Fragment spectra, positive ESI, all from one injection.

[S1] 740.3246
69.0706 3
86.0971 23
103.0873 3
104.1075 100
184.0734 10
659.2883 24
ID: Fragments with one fitting formula: 104.1075 C5H14NO+, 86.0971 C5H12N+. Commonly read as 104.1075 (choline), though other structures fit. Ranked ion formulas (unconfirmed): C34H50N3O15+ 0.14. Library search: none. Retention 12.0 min.

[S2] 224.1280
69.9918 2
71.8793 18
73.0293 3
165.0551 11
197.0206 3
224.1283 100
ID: Mass differences fit C3H9N to 165.0551. Peaks explained: 165.0551 C9H9O3+, 73.0293 C3H5O2+. Ion formula probably C12H18NO3+. Retention 12.1 min.

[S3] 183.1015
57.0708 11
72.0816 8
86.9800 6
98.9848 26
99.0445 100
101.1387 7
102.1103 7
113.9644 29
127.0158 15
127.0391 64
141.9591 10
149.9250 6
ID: Mass differences fit C4H8 to 127.0391. Main product ions: 127.0391 C6H7O3+, 99.0445 C5H7O2+, 57.0708 C4H9+. Likely formula C10H14O3 ([M+H]+, ion C10H15O3+). Retention 12.1 min.

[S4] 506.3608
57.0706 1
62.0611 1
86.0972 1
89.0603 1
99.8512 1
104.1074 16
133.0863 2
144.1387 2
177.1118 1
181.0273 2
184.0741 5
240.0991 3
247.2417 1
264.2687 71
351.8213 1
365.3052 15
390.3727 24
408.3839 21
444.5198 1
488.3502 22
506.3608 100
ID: Mass differences fit H2O to 488.3502, H3PO4 to 408.3839. Peaks explained: 488.3502 C26H51NO5P+, 408.3839 C26H50NO2+, 264.2687 C18H34N+. Likely the lipid CerP 26:1;O2 (C26H52NO6P, [M+H]+). Retention 11.8 min.

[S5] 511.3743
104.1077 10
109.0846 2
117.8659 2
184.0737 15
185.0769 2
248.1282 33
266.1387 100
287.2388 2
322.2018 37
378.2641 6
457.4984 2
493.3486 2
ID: Fragment formulas: 378.2641 C22H36NO4+, 322.2018 C18H28NO4+, 266.1387 C14H20NO4+, 248.1282 C14H18NO3+, 104.1077 C5H14NO+. Likely formula C28H47NO6 ([M+NH4]+, ion C28H51N2O6+). Retention 11.9 min.

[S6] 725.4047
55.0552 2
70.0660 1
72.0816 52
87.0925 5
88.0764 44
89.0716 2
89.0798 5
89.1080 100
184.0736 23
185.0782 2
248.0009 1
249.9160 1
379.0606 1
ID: Fragments with one fitting formula: 89.1080 C4H13N2+, 88.0764 C4H10NO+. No confident formula. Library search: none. Retention 11.9 min.

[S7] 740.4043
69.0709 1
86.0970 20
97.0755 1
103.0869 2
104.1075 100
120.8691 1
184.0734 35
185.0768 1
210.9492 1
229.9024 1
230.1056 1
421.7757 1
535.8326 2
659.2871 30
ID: Fragments with one fitting formula: 104.1075 C5H14NO+, 86.0970 C5H12N+. Commonly read as 104.1075 (choline), though other structures fit. No confident formula. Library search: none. Retention 11.9 min.

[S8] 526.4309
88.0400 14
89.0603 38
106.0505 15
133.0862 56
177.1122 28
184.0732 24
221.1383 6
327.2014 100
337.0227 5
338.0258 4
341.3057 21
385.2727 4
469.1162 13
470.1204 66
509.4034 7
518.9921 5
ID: Fragments with one fitting formula: 133.0862 C6H13O3+, 106.0505 C3H8NO3+, 89.0603 C4H9O2+. Commonly read as 133.0862 (polyethylene glycol unit), 89.0603 (polyethylene glycol unit), though other structures fit. No confident formula. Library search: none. Retention 12.0 min.

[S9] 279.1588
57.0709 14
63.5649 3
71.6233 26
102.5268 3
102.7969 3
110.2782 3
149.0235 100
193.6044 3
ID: Likely formula C16H22O4 ([M+H]+, ion C16H23O4+). Likely class: Benzene and substituted derivatives. This scan alone may not settle the call. Retention 12.0 min.
Candidates for C16H22O4 [M+H]+, with the chance of each: Dibutyl phthalate, CCCCOC(=O)c1ccccc1C(=O)OCCCC (0.30); Diisobutyl phthalate, CC(C)COC(=O)c1ccccc1C(=O)OCC(C)C (0.13); MEHP, CCCCC(CC)COC(=O)c1ccccc1C(=O)O (0.03); not listed (0.54)

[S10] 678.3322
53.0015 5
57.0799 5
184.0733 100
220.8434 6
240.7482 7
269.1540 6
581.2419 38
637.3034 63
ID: Ion formula probably C35H54NO8P2+. Another ion of the same compound would help confirm this. Retention 12.0 min.

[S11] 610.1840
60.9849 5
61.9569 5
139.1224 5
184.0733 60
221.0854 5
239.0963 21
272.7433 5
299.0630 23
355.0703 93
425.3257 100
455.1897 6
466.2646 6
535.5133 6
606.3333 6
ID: Likely siloxane background ion. Retention 12.0 min.

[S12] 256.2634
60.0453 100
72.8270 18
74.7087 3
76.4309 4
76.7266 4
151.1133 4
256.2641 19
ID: [M+H]+ of C16H33NO; a weak lead is N-tetradecylacetamide, CCCCCCCCCCCCCCNC(C)=O or something close to it. This scan alone may not settle the call. Retention 11.9 min.
Candidates for C16H33NO [M+H]+, with the chance of each: N-tetradecylacetamide, CCCCCCCCCCCCCCNC(C)=O (0.56); N-(12-methyltridecyl)acetamide, CC(=O)NCCCCCCCCCCCC(C)C (0.03); not listed (0.41)

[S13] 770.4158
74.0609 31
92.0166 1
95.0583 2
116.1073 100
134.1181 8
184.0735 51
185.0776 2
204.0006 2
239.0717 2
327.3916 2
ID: Fragments with one fitting formula: 134.1181 C6H16NO2+, 116.1073 C6H14NO+. No confident formula. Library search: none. Retention 11.9 min.

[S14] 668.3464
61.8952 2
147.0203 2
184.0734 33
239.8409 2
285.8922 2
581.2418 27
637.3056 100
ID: Mass differences fit CH5N to 637.3056. Ranked ion formulas (unconfirmed): C28H55NNaO15+ 0.32. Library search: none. Retention 11.9 min.

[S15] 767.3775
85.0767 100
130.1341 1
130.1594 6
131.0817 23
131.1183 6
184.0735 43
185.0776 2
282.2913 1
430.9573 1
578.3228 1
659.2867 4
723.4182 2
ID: Fragments with one fitting formula: 131.1183 C6H15N2O+, 131.0817 C5H11N2O2+, 85.0767 C4H9N2+. No confident formula. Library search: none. Retention 12.0 min.

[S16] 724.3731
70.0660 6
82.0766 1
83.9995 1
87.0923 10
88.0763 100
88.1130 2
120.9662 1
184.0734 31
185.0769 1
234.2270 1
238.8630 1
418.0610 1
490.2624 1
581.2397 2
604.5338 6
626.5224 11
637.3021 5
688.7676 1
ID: Fragments with one fitting formula: 88.0763 C4H10NO+, 87.0923 C4H11N2+. No confident formula. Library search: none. Retention 11.9 min.

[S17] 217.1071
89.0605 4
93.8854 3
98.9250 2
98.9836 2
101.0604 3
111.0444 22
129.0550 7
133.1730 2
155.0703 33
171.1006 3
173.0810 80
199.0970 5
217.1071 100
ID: [M+H]+ of C10H16O5; best candidate, uncertain: Lactone G (AA-DEG), O=C1CCCCC(=O)OCCOCCO1. This scan alone may not settle the call. Retention 11.9 min.
Candidates for C10H16O5 [M+H]+, with the chance of each: Lactone G (AA-DEG), O=C1CCCCC(=O)OCCOCCO1 (0.58); not listed (0.42)

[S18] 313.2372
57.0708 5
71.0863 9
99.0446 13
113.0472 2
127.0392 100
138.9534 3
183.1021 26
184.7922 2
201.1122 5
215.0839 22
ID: Assigned ions: 183.1021 C10H15O3+, 127.0392 C6H7O3+, 99.0446 C5H7O2+, 71.0863 C5H11+. Likely formula C18H32O4 ([M+H]+, ion C18H33O4+). Likely class: Fatty Acyls. Retention 12.1 min.

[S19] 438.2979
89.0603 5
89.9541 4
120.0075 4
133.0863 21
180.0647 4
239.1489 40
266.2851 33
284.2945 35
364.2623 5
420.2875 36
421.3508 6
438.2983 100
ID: Mass differences fit H2O to 420.2875. Main product ions: 420.2875 C21H43NO5P+, 364.2623 C18H39NO4P+, 284.2945 C18H38NO+, 266.2851 C18H36N+, 180.0647 C9H10NO3+. The ion is C21H45NO6P+. Likely class: Glycerophospholipids. Retention 11.9 min.

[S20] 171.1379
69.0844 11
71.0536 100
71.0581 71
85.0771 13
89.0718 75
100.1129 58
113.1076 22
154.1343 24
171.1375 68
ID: The ion is C10H19O2+. This scan alone may not settle the call. Some main peaks are unassigned, so the spectrum may be mixed. Retention 12.1 min.

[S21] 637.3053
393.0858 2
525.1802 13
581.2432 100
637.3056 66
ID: Mass differences fit C4H8 to 581.2432. [M+H]+ of C33H50O8P2; best candidate, uncertain: CC(C)(C)c1ccc(OP2(=O)OCC3(CO2)COP(=O)(Oc2ccc(C(C)(C)C)cc2C(C)(C)C)OC3)c(C(C)(C)C)c1. This scan alone may not settle the call. Retention 12.0 min.
Candidates for C33H50O8P2 [M+H]+, with the chance of each: CC(C)(C)c1ccc(OP2(=O)OCC3(CO2)COP(=O)(Oc2ccc(C(C)(C)C)cc2C(C)(C)C)OC3)c(C(C)(C)C)c1 (0.60); not listed (0.40)

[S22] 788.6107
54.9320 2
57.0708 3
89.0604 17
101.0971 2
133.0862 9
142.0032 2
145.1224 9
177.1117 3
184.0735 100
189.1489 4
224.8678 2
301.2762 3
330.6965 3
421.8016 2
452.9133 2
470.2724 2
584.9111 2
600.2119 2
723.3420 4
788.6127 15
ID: Fragments with one fitting formula: 145.1224 C8H17O2+, 133.0862 C6H13O3+, 89.0604 C4H9O2+. Commonly read as 89.0604 (polyethylene glycol unit), though other structures fit. No confident formula. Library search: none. Retention 12.0 min.

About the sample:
Species: Mus musculus
MS platform: Q Exactive
Preparation in this study: Mouse whole brain chloroform lipid extract diluted 3x; reverse phase LC, Q Exactive, positive electrospray, MS/MS with inclusion list at several collision energies.
Sample: extract: chloroform lipid extract, 3x diluted; genotype: wild type; material: whole brain
Data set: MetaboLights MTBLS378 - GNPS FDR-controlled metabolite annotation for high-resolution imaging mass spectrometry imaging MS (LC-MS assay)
